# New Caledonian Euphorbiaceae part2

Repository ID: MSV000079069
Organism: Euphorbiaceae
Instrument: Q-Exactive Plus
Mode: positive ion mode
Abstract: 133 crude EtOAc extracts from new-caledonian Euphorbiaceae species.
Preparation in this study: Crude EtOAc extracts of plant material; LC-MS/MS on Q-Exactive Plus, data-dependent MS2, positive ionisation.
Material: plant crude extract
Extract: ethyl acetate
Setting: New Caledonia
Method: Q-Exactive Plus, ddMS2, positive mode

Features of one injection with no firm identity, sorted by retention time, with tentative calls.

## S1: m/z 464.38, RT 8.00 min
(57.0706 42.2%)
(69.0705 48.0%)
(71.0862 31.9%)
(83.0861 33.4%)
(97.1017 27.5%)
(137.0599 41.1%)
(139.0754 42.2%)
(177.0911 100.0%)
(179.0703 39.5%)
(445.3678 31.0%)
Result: Composition C29H51O4+; not identified further. The selected precursor is its M+1 isotope peak.

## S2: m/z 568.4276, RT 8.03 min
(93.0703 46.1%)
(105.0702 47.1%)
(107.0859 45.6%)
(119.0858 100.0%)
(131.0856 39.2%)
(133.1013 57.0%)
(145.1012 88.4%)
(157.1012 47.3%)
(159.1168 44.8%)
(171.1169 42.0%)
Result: By mass alone: 171.1169 C13H15+, 159.1168 C12H15+, 157.1012 C12H13+, 145.1012 C11H13+, 131.0856 C10H11+, 119.0858 C9H11+, 107.0859 C8H11+, 105.0702 C8H9+, 93.0703 C7H9+. Formula: undetermined. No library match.

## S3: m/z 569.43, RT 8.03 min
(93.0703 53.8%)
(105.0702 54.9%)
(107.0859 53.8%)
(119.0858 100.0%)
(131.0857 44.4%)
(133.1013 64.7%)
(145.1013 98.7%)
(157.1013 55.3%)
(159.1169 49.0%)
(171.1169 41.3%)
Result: By mass alone: 171.1169 C13H15+, 159.1169 C12H15+, 157.1013 C12H13+, 145.1013 C11H13+, 131.0857 C10H11+, 119.0858 C9H11+, 107.0859 C8H11+, 105.0702 C8H9+, 93.0703 C7H9+. Formula: undetermined. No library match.

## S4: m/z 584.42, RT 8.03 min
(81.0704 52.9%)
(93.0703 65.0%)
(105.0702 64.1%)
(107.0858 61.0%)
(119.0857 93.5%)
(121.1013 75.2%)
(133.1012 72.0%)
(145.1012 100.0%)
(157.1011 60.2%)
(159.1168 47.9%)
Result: By mass alone: 159.1168 C12H15+, 157.1011 C12H13+, 145.1012 C11H13+, 119.0857 C9H11+, 107.0858 C8H11+, 105.0702 C8H9+, 93.0703 C7H9+, 81.0704 C6H9+. Formula: undetermined. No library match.

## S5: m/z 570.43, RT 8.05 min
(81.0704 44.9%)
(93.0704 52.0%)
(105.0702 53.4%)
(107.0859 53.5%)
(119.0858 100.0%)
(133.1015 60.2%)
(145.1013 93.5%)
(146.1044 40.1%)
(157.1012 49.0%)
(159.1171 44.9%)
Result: By mass alone: 159.1171 C12H15+, 157.1012 C12H13+, 145.1013 C11H13+, 119.0858 C9H11+, 107.0859 C8H11+, 105.0702 C8H9+, 93.0704 C7H9+, 81.0704 C6H9+. Formula: undetermined. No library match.

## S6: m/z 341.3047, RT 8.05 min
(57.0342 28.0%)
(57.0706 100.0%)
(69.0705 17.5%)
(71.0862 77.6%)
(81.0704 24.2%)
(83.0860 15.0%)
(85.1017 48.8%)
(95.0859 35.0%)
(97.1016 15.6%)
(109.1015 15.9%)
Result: By mass alone: 109.1015 C8H13+, 97.1016 C7H13+, 95.0859 C7H11+, 85.1017 C6H13+, 83.0860 C6H11+, 81.0704 C6H9+, 71.0862 C5H11+, 69.0705 C5H9+. Formula: undetermined. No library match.

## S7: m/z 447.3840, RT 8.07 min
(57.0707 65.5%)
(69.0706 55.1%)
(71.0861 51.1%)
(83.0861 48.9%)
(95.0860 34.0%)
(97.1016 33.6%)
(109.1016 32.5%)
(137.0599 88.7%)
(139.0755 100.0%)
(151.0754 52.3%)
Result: By mass alone: 109.1016 C8H13+, 97.1016 C7H13+, 95.0860 C7H11+, 83.0861 C6H11+, 71.0861 C5H11+. Formula: undetermined. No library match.

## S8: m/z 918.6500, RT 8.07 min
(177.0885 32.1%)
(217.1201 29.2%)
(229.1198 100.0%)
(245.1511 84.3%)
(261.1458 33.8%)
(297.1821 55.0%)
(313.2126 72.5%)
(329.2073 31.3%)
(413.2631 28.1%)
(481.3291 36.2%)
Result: Formula: undetermined. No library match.

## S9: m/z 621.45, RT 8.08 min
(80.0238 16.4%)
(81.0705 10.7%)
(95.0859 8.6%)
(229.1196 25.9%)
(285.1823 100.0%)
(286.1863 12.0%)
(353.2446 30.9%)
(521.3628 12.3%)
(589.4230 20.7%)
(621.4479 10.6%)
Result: By mass alone: 95.0859 C7H11+, 81.0705 C6H9+. Formula: undetermined. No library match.

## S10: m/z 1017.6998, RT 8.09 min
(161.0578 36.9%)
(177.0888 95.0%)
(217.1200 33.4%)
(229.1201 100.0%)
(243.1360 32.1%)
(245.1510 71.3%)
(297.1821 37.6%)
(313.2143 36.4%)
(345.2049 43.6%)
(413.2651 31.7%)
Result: Formula: undetermined. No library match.

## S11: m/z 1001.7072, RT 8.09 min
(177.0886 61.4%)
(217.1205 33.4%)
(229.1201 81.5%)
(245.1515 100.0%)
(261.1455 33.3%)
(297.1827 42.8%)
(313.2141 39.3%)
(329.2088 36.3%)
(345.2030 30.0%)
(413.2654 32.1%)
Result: Formula: undetermined. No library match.

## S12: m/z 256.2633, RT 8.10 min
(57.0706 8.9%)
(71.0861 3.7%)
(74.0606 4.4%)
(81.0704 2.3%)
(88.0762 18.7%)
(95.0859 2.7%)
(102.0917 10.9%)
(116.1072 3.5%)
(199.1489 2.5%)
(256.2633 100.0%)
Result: By mass alone: 116.1072 C6H14NO+, 102.0917 C5H12NO+, 88.0762 C4H10NO+, 74.0606 C3H8NO+, 71.0861 C5H11+. Formula: undetermined. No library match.

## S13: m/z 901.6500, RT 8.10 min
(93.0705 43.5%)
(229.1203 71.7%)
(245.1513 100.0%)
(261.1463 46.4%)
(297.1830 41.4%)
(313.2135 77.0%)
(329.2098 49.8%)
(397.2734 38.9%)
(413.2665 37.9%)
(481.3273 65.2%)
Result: By mass alone: 93.0705 C7H9+. Formula: undetermined. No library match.

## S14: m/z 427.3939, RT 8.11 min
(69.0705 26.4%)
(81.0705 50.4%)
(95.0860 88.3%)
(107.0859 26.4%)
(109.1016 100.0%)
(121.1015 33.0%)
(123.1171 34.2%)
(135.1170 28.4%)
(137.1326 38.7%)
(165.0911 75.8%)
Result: By mass alone: 137.1326 C10H17+, 123.1171 C9H15+, 109.1016 C8H13+, 107.0859 C8H11+, 95.0860 C7H11+, 81.0705 C6H9+, 69.0705 C5H9+. Formula: undetermined. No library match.

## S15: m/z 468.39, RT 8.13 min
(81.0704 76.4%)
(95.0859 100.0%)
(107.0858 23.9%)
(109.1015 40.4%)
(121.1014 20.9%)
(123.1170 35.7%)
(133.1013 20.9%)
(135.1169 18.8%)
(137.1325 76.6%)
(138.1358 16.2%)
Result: By mass alone: 137.1325 C10H17+, 123.1170 C9H15+, 109.1015 C8H13+, 107.0858 C8H11+, 95.0859 C7H11+, 81.0704 C6H9+. Formula: undetermined. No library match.

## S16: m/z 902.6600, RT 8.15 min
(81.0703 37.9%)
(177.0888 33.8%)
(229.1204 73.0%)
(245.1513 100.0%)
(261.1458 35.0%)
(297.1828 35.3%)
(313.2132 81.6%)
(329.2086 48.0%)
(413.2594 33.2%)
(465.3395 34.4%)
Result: By mass alone: 81.0703 C6H9+. Formula: undetermined. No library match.

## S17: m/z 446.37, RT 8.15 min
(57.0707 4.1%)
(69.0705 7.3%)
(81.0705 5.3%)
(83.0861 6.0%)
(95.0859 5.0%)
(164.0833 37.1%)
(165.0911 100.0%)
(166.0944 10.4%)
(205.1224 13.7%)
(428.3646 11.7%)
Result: C29H49O3+; most likely C29H48O3 as [M+H]+. No structure assigned. The selected precursor is its M+1 isotope peak.

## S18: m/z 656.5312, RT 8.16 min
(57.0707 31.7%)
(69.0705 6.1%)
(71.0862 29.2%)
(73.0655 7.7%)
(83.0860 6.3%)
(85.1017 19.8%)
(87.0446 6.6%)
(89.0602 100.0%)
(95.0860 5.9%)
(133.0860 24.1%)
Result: By mass alone: 95.0860 C7H11+, 89.0602 C4H9O2+, 87.0446 C4H7O2+, 85.1017 C6H13+, 83.0860 C6H11+, 73.0655 C4H9O+, 71.0862 C5H11+, 69.0705 C5H9+. Formula: undetermined. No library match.

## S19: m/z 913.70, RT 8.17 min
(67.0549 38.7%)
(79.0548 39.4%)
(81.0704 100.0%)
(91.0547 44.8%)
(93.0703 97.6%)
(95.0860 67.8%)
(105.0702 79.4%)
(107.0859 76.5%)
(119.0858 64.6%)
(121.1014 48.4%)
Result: By mass alone: 119.0858 C9H11+, 107.0859 C8H11+, 105.0702 C8H9+, 95.0860 C7H11+, 93.0703 C7H9+, 91.0547 C7H7+, 81.0704 C6H9+, 79.0548 C6H7+. Formula: undetermined. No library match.

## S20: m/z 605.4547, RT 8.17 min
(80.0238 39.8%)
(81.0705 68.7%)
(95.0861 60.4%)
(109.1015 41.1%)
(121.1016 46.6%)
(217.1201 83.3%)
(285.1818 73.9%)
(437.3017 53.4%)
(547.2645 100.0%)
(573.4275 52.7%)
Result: By mass alone: 109.1015 C8H13+, 95.0861 C7H11+, 81.0705 C6H9+. Formula: undetermined. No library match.

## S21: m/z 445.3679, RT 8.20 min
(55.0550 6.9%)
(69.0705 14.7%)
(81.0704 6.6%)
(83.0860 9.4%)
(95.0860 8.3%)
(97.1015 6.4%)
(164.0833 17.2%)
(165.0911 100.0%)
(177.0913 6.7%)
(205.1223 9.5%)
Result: By mass alone: 97.1015 C7H13+, 95.0860 C7H11+, 83.0860 C6H11+, 81.0704 C6H9+, 69.0705 C5H9+. Formula: undetermined. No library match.

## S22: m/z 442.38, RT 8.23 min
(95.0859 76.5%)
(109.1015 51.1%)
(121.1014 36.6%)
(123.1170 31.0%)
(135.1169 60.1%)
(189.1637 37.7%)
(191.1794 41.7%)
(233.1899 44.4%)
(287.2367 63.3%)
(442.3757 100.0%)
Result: By mass alone: 123.1170 C9H15+, 109.1015 C8H13+, 95.0859 C7H11+. Formula: undetermined. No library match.

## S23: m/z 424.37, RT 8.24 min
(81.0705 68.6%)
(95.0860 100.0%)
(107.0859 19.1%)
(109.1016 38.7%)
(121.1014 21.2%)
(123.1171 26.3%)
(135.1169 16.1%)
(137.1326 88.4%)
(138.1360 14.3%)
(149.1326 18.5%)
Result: By mass alone: 149.1326 C11H17+, 137.1326 C10H17+, 123.1171 C9H15+, 109.1016 C8H13+, 107.0859 C8H11+, 95.0860 C7H11+, 81.0705 C6H9+. Formula: undetermined. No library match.

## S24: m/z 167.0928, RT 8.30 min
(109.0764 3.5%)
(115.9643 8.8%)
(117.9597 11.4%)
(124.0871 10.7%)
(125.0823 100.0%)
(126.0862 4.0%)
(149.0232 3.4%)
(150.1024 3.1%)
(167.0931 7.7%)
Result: By mass alone: 125.0823 C5H9N4+, 124.0871 C6H10N3+. Formula: undetermined. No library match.

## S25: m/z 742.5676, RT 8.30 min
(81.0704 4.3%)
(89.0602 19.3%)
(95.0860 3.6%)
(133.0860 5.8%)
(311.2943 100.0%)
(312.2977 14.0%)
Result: By mass alone: 89.0602 C4H9O2+. Formula: undetermined. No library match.

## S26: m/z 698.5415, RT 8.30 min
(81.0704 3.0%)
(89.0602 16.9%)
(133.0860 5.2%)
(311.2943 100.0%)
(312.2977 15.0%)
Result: By mass alone: 89.0602 C4H9O2+. Formula: undetermined. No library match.

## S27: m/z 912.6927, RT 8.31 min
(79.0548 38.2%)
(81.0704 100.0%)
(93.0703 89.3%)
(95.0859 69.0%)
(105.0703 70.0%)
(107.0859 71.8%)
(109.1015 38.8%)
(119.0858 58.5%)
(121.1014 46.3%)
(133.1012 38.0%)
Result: By mass alone: 119.0858 C9H11+, 109.1015 C8H13+, 107.0859 C8H11+, 105.0703 C8H9+, 95.0859 C7H11+, 93.0703 C7H9+, 81.0704 C6H9+, 79.0548 C6H7+. Formula: undetermined. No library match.

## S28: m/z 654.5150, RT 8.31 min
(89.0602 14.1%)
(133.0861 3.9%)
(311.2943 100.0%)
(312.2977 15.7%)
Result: By mass alone: 89.0602 C4H9O2+. Formula: undetermined. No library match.

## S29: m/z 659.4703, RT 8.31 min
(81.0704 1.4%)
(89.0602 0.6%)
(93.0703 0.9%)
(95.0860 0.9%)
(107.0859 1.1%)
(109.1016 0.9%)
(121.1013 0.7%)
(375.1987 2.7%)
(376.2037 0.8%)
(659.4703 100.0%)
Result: By mass alone: 109.1016 C8H13+, 107.0859 C8H11+, 95.0860 C7H11+, 93.0703 C7H9+, 89.0602 C4H9O2+, 81.0704 C6H9+. Formula: undetermined. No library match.

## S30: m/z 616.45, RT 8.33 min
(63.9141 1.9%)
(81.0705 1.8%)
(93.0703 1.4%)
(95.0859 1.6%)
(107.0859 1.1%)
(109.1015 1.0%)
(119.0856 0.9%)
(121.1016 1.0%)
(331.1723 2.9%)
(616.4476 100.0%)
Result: By mass alone: 119.0856 C9H11+, 109.1015 C8H13+, 107.0859 C8H11+, 95.0859 C7H11+, 93.0703 C7H9+, 81.0705 C6H9+. Formula: undetermined. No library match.

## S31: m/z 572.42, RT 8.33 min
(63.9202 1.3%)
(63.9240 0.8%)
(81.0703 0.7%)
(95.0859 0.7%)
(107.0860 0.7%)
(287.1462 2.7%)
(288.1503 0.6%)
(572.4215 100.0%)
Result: By mass alone: 107.0860 C8H11+, 95.0859 C7H11+, 81.0703 C6H9+. Formula: undetermined. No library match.

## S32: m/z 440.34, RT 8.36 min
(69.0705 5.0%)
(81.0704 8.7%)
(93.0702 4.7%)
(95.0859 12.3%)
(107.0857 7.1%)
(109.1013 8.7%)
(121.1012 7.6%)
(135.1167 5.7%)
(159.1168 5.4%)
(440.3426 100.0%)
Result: By mass alone: 159.1168 C12H15+, 109.1013 C8H13+, 107.0857 C8H11+, 95.0859 C7H11+, 93.0702 C7H9+, 81.0704 C6H9+, 69.0705 C5H9+. Formula: undetermined. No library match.

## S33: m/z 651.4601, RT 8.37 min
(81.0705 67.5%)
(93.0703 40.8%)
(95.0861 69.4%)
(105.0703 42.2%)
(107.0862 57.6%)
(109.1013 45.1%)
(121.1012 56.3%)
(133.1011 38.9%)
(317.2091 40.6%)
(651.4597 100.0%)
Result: By mass alone: 109.1013 C8H13+, 107.0862 C8H11+, 105.0703 C8H9+, 95.0861 C7H11+, 93.0703 C7H9+, 81.0705 C6H9+. Formula: undetermined. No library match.

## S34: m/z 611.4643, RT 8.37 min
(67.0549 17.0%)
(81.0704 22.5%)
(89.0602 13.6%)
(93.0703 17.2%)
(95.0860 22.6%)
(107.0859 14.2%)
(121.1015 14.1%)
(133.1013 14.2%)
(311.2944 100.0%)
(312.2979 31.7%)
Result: By mass alone: 107.0859 C8H11+, 95.0860 C7H11+, 93.0703 C7H9+, 89.0602 C4H9O2+, 81.0704 C6H9+. Formula: undetermined. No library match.
